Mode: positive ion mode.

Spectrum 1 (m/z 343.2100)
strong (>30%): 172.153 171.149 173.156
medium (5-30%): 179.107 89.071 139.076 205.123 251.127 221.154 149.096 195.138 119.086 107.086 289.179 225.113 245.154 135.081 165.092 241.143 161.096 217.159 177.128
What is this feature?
Precursor loses 3 H2O to 289.179. Small ions: 171.149 C9H19N2O+, 149.096 C10H13O+, 139.076 C8H11O2+, 135.081 C9H11O+, 119.086 C9H11+, 107.086 C8H11+, 89.071 C3H9N2O+. RT 5.5 min.

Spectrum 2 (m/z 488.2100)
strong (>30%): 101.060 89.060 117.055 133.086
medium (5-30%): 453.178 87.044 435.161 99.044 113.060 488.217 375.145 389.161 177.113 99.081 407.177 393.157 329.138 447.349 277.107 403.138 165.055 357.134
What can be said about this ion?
Small ions: 133.086 C6H13O3+, 117.055 C5H9O3+, 113.060 C6H9O2+, 101.060 C5H9O2+, 99.081 C6H11O+, 99.044 C5H7O2+, 89.060 C4H9O2+, 87.044 C4H7O2+. RT 5.3 min.

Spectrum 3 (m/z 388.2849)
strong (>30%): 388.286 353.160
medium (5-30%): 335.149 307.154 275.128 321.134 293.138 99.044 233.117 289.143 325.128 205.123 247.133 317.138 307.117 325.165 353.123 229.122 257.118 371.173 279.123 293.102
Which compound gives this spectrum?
Best ion formula, uncertain: C24H38NO3+. A better scan would help confirm this. RT 5.5 min.

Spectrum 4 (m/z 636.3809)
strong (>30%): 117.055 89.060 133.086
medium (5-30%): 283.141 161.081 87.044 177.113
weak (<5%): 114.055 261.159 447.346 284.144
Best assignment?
Likely COC(=O)COCCOCCOCCOCCOCCOCCOCCOCCOCCOCCOCCOCCO (C27H54O15, [M+NH4]+). Likely class: Carboxylic acids and derivatives. RT 5.3 min.
Annotated peaks: m/z 87.044 C4H7O2+ | m/z 89.060 C4H9O2+ (piece *CCOCCO) | m/z 117.055 C5H9O3+ | m/z 133.086 C6H13O3+ (piece *CCOCCOCCO) | m/z 161.081 C7H13O4+ | m/z 177.113 C8H17O4+ (piece *CCOCCOCCOCCO) | m/z 283.141 C14H21NO5+•
Ranked candidates for C27H54O15 [M+NH4]+: COC(=O)COCCOCCOCCOCCOCCOCCOCCOCCOCCOCCOCCOCCO, p=0.72 | O=C(O)CCOCCOCCOCCOCCOCCOCCOCCOCCOCCOCCOCCOCCO, p=0.06 | other, p=0.22

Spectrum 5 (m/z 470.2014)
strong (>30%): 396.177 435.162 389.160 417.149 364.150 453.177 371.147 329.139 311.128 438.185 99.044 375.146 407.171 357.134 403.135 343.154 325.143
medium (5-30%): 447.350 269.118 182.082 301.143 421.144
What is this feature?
The ion is C22H32NO10+. A better scan would help confirm this. RT 5.6 min.
Annotated peaks: m/z 99.044 C5H7O2+ | m/z 182.082 C9H12NO3+ | m/z 301.143 C18H21O4+ loss of C4H11NO6 | m/z 311.128 C19H19O4+ loss of C3H13NO6 | m/z 325.143 C20H21O4+ loss of C2H11NO6 | m/z 329.139 C19H21O5+ loss of C3H11NO5 | m/z 343.154 C20H23O5+ loss of C2H9NO5 | m/z 357.134 C20H21O6+ loss of C2H11NO4 | m/z 389.160 C21H25O7+ loss of CH7NO3 | m/z 407.171 C21H27O8+ loss of CH5NO2 | m/z 453.177 C22H29O10+ loss of NH3

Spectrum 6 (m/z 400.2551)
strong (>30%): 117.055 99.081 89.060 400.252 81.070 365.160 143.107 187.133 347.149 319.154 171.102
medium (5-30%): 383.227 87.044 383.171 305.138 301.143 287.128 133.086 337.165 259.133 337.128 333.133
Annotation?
Small ions: 171.102 C9H15O3+, 143.107 C8H15O2+, 133.086 C6H13O3+, 117.055 C5H9O3+, 99.081 C6H11O+, 89.060 C4H9O2+, 87.044 C4H7O2+, 81.070 C6H9+. Candidate ion formulas, none certain: C17H38NO9+ 0.21. RT 5.5 min.

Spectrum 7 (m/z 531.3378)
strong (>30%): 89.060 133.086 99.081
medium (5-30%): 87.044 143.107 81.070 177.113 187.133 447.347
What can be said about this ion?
Ion C24H51O12+, likely [M+H]+ of C24H50O12; structure open. Likely class: Organooxygen compounds. RT 5.2 min.
Annotated peaks: m/z 81.070 C6H9+ | m/z 87.044 C4H7O2+ | m/z 89.060 C4H9O2+ | m/z 99.081 C6H11O+ | m/z 133.086 C6H13O3+ | m/z 143.107 C8H15O2+ | m/z 177.113 C8H17O4+ | m/z 187.133 C10H19O3+
Ranked candidates for C24H50O12 [M+H]+: CCC(COCCOCCOCCO)(COCCOCCOCCO)COCCOCCOCCO, p=0.12 | OCCOCCOCCOCCOCCOCCCCC(O)COCCOCCOCCOCCO (in silico), p=0.05 | other, p=0.83

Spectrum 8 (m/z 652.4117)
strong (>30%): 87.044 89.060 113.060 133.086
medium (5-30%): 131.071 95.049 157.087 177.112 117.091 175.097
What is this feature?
Tentatively HO-PEG14-OH, OCCOCCOCCOCCOCCOCCOCCOCCOCCOCCOCCOCCOCCOCCO (C28H58O15, [M+NH4]+). Likely class: Organooxygen compounds. RT 5.4 min.
Annotated peaks: m/z 87.044 C4H7O2+ | m/z 89.060 C4H9O2+ | m/z 95.049 C6H7O+ | m/z 113.060 C6H9O2+ | m/z 117.091 C6H13O2+ | m/z 131.071 C6H11O3+ | m/z 133.086 C6H13O3+ | m/z 157.087 C8H13O3+ | m/z 175.097 C8H15O4+ | m/z 177.112 C8H17O4+
Ranked candidates for C28H58O15 [M+NH4]+: HO-PEG14-OH, OCCOCCOCCOCCOCCOCCOCCOCCOCCOCCOCCOCCOCCOCCO, p=0.68 | other, p=0.32

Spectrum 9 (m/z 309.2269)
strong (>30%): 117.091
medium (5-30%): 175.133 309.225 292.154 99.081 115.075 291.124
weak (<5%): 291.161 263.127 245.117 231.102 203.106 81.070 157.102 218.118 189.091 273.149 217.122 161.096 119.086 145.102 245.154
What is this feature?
Ion C15H33O6+, likely [M+H]+ of C15H32O6; structure open. A better scan would help confirm this. RT 5.4 min.
Annotated peaks: m/z 81.070 C6H9+ | m/z 99.081 C6H11O+ | m/z 115.075 C6H11O2+ loss of C9H22O4 | m/z 117.091 C6H13O2+ loss of C9H20O4 | m/z 157.102 C12H13+ loss of C3H20O6 | m/z 175.133 C9H19O3+ loss of C6H14O3 | m/z 309.225 precursor

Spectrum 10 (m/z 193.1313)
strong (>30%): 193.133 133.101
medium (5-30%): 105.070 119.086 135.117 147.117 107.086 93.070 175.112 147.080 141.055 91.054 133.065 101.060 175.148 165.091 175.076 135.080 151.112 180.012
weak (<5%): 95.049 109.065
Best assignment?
Not annotated. RT 5.6 min.

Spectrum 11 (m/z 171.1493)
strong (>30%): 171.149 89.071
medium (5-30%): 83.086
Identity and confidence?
Ion C9H19N2O+, likely [M+H]+ of C9H18N2O; structure open. RT 5.5 min.
Annotated peaks: m/z 83.086 C6H11+ loss of C3H8N2O | m/z 89.071 C3H9N2O+ loss of C6H10 | m/z 171.149 precursor
Ranked candidates for C9H18N2O [M+H]+: 2-amino-N-cyclohexylpropanamide, CC(N)C(=O)NC1CCCCC1, p=0.08 | 2-(methylamino)-N-(1-methylcyclopentyl)acetamide, CNCC(=O)NC1(C)CCCC1, p=0.04 | 1-Cyclohexyl-3-ethylurea, CCNC(=O)NC1CCCCC1, p=0.04 | other, p=0.84

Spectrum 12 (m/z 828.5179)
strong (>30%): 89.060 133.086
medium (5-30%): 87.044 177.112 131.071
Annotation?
Tentatively OCCOCCOCCOCCOCCOCCOCCOCCOCCOCCOCCOCCOCCOCCOCCOCCOCCOCCO (C36H74O19, [M+NH4]+). Likely class: Organooxygen compounds. RT 5.2 min.
Annotated peaks: m/z 87.044 C4H7O2+ | m/z 89.060 C4H9O2+ | m/z 131.071 C6H11O3+ | m/z 133.086 C6H13O3+ | m/z 177.112 C8H17O4+
Ranked candidates for C36H74O19 [M+NH4]+: OCCOCCOCCOCCOCCOCCOCCOCCOCCOCCOCCOCCOCCOCCOCCOCCOCCOCCO, p=0.70 | other, p=0.30

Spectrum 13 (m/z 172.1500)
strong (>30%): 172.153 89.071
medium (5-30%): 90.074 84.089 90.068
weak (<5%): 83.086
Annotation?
Unassigned. RT 5.6 min.

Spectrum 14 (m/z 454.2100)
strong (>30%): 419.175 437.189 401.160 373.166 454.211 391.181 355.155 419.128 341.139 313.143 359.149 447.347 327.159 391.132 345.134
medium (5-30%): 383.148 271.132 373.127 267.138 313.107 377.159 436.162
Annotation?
Not annotated. RT 5.3 min.

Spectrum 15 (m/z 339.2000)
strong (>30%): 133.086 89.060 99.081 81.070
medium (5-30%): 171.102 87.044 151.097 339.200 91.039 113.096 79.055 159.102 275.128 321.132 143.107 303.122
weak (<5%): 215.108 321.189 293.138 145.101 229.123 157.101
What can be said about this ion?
Ion C15H31O8+, likely [M+H]+ of C15H30O8; structure open. RT 5.2 min.
Annotated peaks: m/z 79.055 C6H7+ | m/z 81.070 C6H9+ | m/z 87.044 C4H7O2+ | m/z 89.060 C4H9O2+ | m/z 91.039 C3H7O3+ | m/z 99.081 C6H11O+ | m/z 113.096 C7H13O+ | m/z 133.086 C6H13O3+ | m/z 143.107 C8H15O2+ loss of C7H16O6 | m/z 145.101 C11H13+ loss of C4H18O8 | m/z 151.097 C6H15O4+ loss of C9H16O4 | m/z 159.102 C8H15O3+ loss of C7H16O5 | m/z 171.102 C9H15O3+ loss of C6H16O5 | m/z 339.200 precursor

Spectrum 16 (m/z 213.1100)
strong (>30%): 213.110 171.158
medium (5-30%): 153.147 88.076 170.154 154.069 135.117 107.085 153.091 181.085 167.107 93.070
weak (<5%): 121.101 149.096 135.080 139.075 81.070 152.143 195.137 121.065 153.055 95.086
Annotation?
Small ions: 153.055 C8H9O3+, 135.080 C9H11O+, 121.101 C9H13+, 88.076 C4H10NO+. RT 5.5 min.

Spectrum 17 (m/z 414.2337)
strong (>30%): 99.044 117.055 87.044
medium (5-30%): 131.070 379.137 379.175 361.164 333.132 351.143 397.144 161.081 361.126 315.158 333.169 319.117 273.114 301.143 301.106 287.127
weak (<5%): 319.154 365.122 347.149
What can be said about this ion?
Ion C17H36NO10+, likely [M+NH4]+ of C17H32O10; structure open. A better scan would help confirm this. RT 5.4 min.
Annotated peaks: m/z 87.044 C4H7O2+ | m/z 99.044 C5H7O2+ | m/z 117.055 C5H9O3+ | m/z 131.070 C6H11O3+ | m/z 161.081 C7H13O4+

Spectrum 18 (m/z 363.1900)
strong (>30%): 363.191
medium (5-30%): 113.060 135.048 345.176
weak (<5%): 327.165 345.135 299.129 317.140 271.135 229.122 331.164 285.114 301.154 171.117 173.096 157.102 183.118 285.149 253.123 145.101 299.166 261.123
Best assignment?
Probably not a sample metabolite as such: calcium adduct ion, CaC13H34NO6Na+. A better scan would help confirm this. RT 5.3 min.

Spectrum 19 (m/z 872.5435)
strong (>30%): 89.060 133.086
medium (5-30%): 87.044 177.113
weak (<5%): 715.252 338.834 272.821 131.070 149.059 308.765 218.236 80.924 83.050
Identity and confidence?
Likely OCCOCCOCCOCCOCCOCCOCCOCCOCCOCCOCCOCCOCCOCCOCCOCCOCCOCCOCCO (C38H78O20, [M+NH4]+). Likely class: Organooxygen compounds. RT 5.3 min.
Annotated peaks: m/z 87.044 C4H7O2+ | m/z 89.060 C4H9O2+ (piece *CCOCCO) | m/z 131.070 C6H11O3+ | m/z 133.086 C6H13O3+ (piece *CCOCCOCCO) | m/z 149.059 C9H9O2+ | m/z 177.113 C8H17O4+ (piece *CCOCCOCCOCCO)
Ranked candidates for C38H78O20 [M+NH4]+: OCCOCCOCCOCCOCCOCCOCCOCCOCCOCCOCCOCCOCCOCCOCCOCCOCCOCCOCCO, p=0.72 | other, p=0.28

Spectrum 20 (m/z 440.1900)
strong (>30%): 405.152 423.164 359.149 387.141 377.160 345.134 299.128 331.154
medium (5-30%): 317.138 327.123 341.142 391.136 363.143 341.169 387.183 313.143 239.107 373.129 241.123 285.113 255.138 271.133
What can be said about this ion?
Ion C21H30NO9+, likely [M+NH4]+ of C21H26O9; structure open. RT 5.3 min.
Annotated peaks: m/z 239.107 C16H15O2+ | m/z 241.123 C16H17O2+ loss of C5H13NO7 | m/z 255.138 C17H19O2+ loss of C4H11NO7 | m/z 271.133 C17H19O3+ loss of C4H11NO6 | m/z 299.128 C18H19O4+ loss of C3H11NO5 | m/z 313.143 C19H21O4+ loss of C2H9NO5 | m/z 317.138 C18H21O5+ loss of C3H9NO4 | m/z 327.123 C19H19O5+ loss of C2H11NO4 | m/z 331.154 C19H23O5+ loss of C2H7NO4 | m/z 345.134 C19H21O6+ loss of C2H9NO3 | m/z 359.149 C20H23O6+ loss of CH7NO3 | m/z 363.143 C19H23O7+ loss of C2H7NO2 | m/z 373.129 C20H21O7+ loss of CH9NO2 | m/z 377.160 C20H25O7+ loss of CH5NO2 | m/z 423.164 C21H27O9+ loss of NH3

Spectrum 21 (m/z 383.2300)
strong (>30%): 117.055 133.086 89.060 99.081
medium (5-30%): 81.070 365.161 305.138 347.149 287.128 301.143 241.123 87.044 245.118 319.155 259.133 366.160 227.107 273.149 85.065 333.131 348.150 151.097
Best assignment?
Small ions: 151.097 C6H15O4+, 133.086 C6H13O3+, 117.055 C5H9O3+, 99.081 C6H11O+, 89.060 C4H9O2+, 87.044 C4H7O2+, 85.065 C5H9O+, 81.070 C6H9+. RT 5.4 min.

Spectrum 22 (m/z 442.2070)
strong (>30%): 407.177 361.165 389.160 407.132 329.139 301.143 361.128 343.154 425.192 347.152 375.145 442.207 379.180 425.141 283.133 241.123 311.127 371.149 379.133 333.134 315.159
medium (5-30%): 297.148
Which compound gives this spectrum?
Ion C21H32NO9+, likely [M+NH4]+ of C21H28O9; structure open. RT 5.4 min.
Annotated peaks: m/z 241.123 C16H17O2+ | m/z 283.133 C18H19O3+ loss of C3H13NO6 | m/z 297.148 C19H21O3+ loss of C2H11NO6 | m/z 301.143 C18H21O4+ loss of C3H11NO5 | m/z 311.127 C19H19O4+ loss of C2H13NO5 | m/z 315.159 C19H23O4+ loss of C2H9NO5 | m/z 329.139 C19H21O5+ loss of C2H11NO4 | m/z 333.134 C18H21O6+ loss of C3H11NO3 | m/z 343.154 C20H23O5+ loss of CH9NO4 | m/z 361.128 C19H21O7+ loss of C2H11NO2 | m/z 361.165 C20H25O6+ loss of CH7NO3 | m/z 371.149 C21H23O6+ loss of H9NO3 | m/z 375.145 C20H23O7+ loss of CH9NO2 | m/z 389.160 C21H25O7+ loss of 2 H2O + NH3 | m/z 442.207 precursor

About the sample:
Source given for the study: environmental samples
Acquired on: Q Exactive
Study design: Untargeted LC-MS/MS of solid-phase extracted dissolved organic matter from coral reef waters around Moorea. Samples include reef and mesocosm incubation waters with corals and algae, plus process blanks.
Setting: coral reef, Moorea
Extract: solid-phase extraction (PPL)
Material: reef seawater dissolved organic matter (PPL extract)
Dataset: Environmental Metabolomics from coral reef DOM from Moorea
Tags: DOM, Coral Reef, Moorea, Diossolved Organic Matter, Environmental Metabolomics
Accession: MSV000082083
